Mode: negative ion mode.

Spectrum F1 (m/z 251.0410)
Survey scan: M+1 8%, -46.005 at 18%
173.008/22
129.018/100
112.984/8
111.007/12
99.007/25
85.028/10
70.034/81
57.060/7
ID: Tentative composition C8H11O9-. Eluted at 2.7 min. Collision energy 21.5.

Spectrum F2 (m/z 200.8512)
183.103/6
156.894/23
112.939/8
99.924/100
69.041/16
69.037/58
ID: Likely inorganic or metal-containing ion. A better scan would help confirm this. (p = 0.78) The spectrum may be mixed. Eluted at 2.7 min. Collision energy 21.5.

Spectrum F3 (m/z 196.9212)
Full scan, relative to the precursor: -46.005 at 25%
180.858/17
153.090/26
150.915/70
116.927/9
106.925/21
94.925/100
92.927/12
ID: Likely inorganic or metal-containing ion. (p = 0.80). Eluted at 2.7 min. Collision energy 21.5.

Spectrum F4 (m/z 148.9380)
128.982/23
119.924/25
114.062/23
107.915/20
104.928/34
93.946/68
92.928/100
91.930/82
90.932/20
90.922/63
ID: Likely inorganic or metal-containing ion. (p = 0.80) The spectrum may be mixed. Eluted at 2.7 min. Collision energy 21.5.

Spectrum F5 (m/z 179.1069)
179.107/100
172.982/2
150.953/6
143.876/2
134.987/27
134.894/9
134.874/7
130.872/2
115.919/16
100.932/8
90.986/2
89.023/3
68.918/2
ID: Likely inorganic or metal-containing ion. (p = 0.80) The spectrum may be mixed. Eluted at 2.7 min. Collision energy 21.5.

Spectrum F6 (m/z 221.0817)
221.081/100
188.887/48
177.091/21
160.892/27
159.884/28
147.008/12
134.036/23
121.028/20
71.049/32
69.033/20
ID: [M-H]- of C12H14O4; best candidate, uncertain: Monobutyl phthalate, CCCCOC(=O)c1ccccc1C(=O)O. Eluted at 2.7 min. Collision energy 21.5.

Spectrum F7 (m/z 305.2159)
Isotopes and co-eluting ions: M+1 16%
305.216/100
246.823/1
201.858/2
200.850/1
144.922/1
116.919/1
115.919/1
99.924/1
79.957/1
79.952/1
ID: The ion is C16H33O3S-. Eluted at 2.7 min. Collision energy 21.5.

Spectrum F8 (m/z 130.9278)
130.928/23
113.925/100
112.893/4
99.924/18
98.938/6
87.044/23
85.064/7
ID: Likely inorganic or metal-containing ion. (p = 0.80). Eluted at 2.7 min. Collision energy 21.5.

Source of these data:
Species: Solanum lycopersicum
Instrument: Thermo Q Exactive Plus Orbitrap
Treatment: hypoxia (48 h waterlogging)
Extract: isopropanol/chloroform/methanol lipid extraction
Material: roots
Method: C30 reversed phase, negative mode
Strain: Moneymaker
Run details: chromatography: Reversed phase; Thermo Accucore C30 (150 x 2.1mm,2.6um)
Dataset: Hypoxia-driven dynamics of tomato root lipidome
